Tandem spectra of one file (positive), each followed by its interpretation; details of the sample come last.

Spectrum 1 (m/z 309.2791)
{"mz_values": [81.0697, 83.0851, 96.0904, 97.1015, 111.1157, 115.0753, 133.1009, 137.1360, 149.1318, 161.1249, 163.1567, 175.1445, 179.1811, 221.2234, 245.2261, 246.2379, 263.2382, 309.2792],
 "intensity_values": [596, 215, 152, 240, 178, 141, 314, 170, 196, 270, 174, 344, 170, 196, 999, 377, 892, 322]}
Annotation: Likely the lipid FA 18:2 ethyl ester (C20H36O2, [M+H]+). Retention time: 471 s.

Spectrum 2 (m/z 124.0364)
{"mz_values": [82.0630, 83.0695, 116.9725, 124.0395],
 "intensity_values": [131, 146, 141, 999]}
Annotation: Tentative composition C4H7NNaO2+. A better scan would help confirm this. Retention time: 477 s.

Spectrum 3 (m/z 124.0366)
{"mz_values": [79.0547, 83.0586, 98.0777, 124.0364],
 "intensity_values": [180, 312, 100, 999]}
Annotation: Tentative composition C4H7NNaO2+. A better scan would help confirm this. Retention time: 478 s.

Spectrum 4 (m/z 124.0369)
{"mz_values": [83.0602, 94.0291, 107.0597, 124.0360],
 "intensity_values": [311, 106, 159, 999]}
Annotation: Tentative composition C4H7NNaO2+. A better scan would help confirm this. Retention time: 480 s.

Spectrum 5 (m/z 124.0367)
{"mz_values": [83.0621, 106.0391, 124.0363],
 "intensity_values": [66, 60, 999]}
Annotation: Tentative composition C4H7NNaO2+. A better scan would help confirm this. Retention time: 482 s.

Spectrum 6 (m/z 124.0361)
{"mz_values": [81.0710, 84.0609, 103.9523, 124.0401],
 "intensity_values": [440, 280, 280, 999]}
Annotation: Tentative composition C4H7NNaO2+. A better scan would help confirm this. Retention time: 484 s.

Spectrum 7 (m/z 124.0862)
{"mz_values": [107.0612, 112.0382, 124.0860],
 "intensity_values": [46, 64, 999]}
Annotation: Tentative composition C6H10N3+. A better scan would help confirm this. Retention time: 496 s.

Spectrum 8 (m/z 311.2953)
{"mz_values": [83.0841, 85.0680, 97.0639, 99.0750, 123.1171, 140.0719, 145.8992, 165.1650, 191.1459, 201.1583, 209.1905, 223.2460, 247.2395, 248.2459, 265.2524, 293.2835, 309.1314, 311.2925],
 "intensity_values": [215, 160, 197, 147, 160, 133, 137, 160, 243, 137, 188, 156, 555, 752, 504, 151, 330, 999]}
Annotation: Tentative composition C20H39O2+. Retention time: 500 s.

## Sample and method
Source: Homo sapiens
MS platform: maXis
Material: feces
Method: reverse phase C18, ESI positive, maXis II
Extract: methanol-water (1:1)
Clinical group: liver cirrhosis
Data set: twin study
